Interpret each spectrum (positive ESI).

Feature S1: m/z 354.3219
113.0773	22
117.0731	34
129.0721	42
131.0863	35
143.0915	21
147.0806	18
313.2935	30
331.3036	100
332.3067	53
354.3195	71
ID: Fragments with one fitting formula: 143.0915 C5H11N4O+. RT = 6.0 min

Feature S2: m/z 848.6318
117.0916	28	C6H13O2+
175.1375	8
233.1771	12	C15H23NO+•
291.2158	4	C15H31O5+
349.2647	4
465.3441	4
515.3721	3
797.3388	4
831.5903	6
848.6298	100	C42H90NO15+ (precursor)
ID: Ion formula probably C42H90NO15+. A better scan would help confirm this. RT = 6.1 min

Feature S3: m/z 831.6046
117.0912	100	C6H13O2+
175.1316	50	C9H19O3+
231.1616	15
233.1768	39
242.1548	11
291.2126	16
465.3402	15	C24H49O8+
515.3696	18
541.3969	12	C27H57O10+
795.4065	13
ID: Likely CC(O)COC(C)COC(C)COC(C)COC(C)COC(C)COC(C)COC(C)COC(C)COC(C)COC(C)COC(C)COC(C)COC(C)CO (C42H86O15, [M+H]+). Likely class: Organooxygen compounds. A better scan would help confirm this. RT = 6.1 min.
Ranked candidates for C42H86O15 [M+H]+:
CC(O)COC(C)COC(C)COC(C)COC(C)COC(C)COC(C)COC(C)COC(C)COC(C)COC(C)COC(C)COC(C)COC(C)CO 0.71
not listed 0.29

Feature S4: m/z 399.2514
101.0962	26	C6H13O+ from *CCOCCCC
199.0726	68	C6H16O5P+
225.0874	5	C8H18O5P+
296.2945	15
299.1618	100	C12H28O6P+ from *OP(=O)(OCCOCCCC)OCCOCCCC
379.3127	16
397.2341	8
397.2976	19
397.3253	22
399.2497	76	C18H40O7P+ (precursor)
ID: Likely Tri(butoxyethyl)phosphate, CCCCOCCOP(=O)(OCCOCCCC)OCCOCCCC (C18H39O7P, [M+H]+). RT = 6.1 min.
Ranked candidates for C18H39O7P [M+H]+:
Tri(butoxyethyl)phosphate, CCCCOCCOP(=O)(OCCOCCCC)OCCOCCCC 0.90
not listed 0.10

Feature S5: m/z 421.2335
135.0829	2
146.9821	13	C2H5NaO4P+
203.0458	6
221.0539	7	C6H15NaO5P+
271.2127	2
321.1450	14	C12H27NaO6P+
385.2167	2
419.1050	2
419.2380	4
421.2327	100	C18H39NaO7P+ (precursor)
ID: [M+Na]+ of C18H39O7P; best candidate, uncertain: Tri(butoxyethyl)phosphate, CCCCOCCOP(=O)(OCCOCCCC)OCCOCCCC. Likely class: Organic phosphoric acids and derivatives. RT = 6.1 min.
Ranked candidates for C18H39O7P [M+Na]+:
Tri(butoxyethyl)phosphate, CCCCOCCOP(=O)(OCCOCCCC)OCCOCCCC 0.72
not listed 0.28

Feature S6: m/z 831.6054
101.0952	15	C6H13O+
117.0913	100	C6H13O2+
175.1320	61	C9H19O3+
176.1342	13
233.1767	23
291.2167	30	C15H31O5+
349.2589	13	C18H37O6+
407.2962	14	C28H39O2+
516.3679	14
831.6052	35	C42H87O15+ (precursor)
ID: [M+H]+ of C42H86O15; best candidate, uncertain: CC(O)COC(C)COC(C)COC(C)COC(C)COC(C)COC(C)COC(C)COC(C)COC(C)COC(C)COC(C)COC(C)COC(C)CO. A better scan would help confirm this. RT = 6.1 min.
Ranked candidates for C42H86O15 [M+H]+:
CC(O)COC(C)COC(C)COC(C)COC(C)COC(C)COC(C)COC(C)COC(C)COC(C)COC(C)COC(C)COC(C)COC(C)CO 0.68
not listed 0.32

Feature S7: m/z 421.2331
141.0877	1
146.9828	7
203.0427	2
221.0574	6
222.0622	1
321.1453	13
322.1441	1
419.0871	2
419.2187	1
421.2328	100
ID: The ion is C18H39NaO7P+. A better scan would help confirm this. RT = 6.1 min

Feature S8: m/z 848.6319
99.0831	3
117.0905	37	C6H13O2+
118.0939	6
157.1213	3	C9H17O2+
175.1333	14	C9H19O3+
233.1797	6
407.3044	3
831.6010	4	C42H87O15+
832.6115	4
848.6350	100	C42H90NO15+ (precursor)
ID: Likely CC(O)COC(C)COC(C)COC(C)COC(C)COC(C)COC(C)COC(C)COC(C)COC(C)COC(C)COC(C)COC(C)COC(C)CO (C42H86O15, [M+NH4]+). RT = 6.1 min.
Ranked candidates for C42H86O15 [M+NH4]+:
CC(O)COC(C)COC(C)COC(C)COC(C)COC(C)COC(C)COC(C)COC(C)COC(C)COC(C)COC(C)COC(C)COC(C)CO 0.71
not listed 0.29

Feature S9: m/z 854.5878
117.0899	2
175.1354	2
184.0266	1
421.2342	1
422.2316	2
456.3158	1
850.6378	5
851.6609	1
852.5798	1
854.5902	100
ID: Ion formula probably C43H84NO15+. A better scan would help confirm this. RT = 6.1 min

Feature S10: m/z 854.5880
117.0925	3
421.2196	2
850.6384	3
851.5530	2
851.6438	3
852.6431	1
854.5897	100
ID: Ion formula probably C43H84NO15+. A better scan would help confirm this. RT = 6.1 min

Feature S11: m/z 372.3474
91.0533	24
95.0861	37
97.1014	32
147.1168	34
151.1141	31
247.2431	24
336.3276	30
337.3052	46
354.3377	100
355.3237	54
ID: The ion is C22H46NO3+. RT = 6.1 min

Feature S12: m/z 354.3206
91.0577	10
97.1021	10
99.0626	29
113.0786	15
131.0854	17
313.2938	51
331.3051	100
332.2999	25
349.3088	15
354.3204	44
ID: Fragments with one fitting formula: 131.0854 C10H11+. RT = 6.1 min

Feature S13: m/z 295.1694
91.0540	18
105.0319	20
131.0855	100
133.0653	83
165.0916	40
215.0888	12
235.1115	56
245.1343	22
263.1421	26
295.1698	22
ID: Neutral losses: CH4O to 263.1421. Ranked ion formulas (unconfirmed): C20H23O2+ (48% of fragment height). Assuming C20H23O2+: fragments: 263.1421 C19H19O+, 235.1115 C17H15O+, 165.0916 C10H13O2+, 133.0653 C9H9O+, 131.0855 C10H11+, 91.0540 C7H7+. RT = 6.2 min

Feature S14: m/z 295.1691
91.0531	35	C7H7+
105.0344	48
117.0693	16	C9H9+
131.0856	71	C10H11+
133.0644	100	C9H9O+
165.0923	59
167.0868	18
235.1107	48	C17H15O+
263.1432	44	C19H19O+
295.1682	25	C20H23O2+ (precursor)
ID: Ion C20H23O2+, likely [M+H]+ of C20H22O2; structure open. RT = 6.2 min

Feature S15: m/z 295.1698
105.0347	47
131.0862	100	C10H11+
132.0918	11
133.0642	59	C9H9O+
134.0715	15	C9H10O+•
165.0897	12	C10H13O2+
235.1117	58	C17H15O+
245.1385	12
263.1445	25
295.1708	22	C20H23O2+ (precursor)
ID: Ion C20H23O2+, likely [M+H]+ of C20H22O2; structure open. A better scan would help confirm this. RT = 6.2 min

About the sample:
Acquired on: maXis
Study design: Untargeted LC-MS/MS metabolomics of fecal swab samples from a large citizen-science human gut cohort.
Run type: blank
Dataset: AmericanGut3K dataset
Tags: Fecal
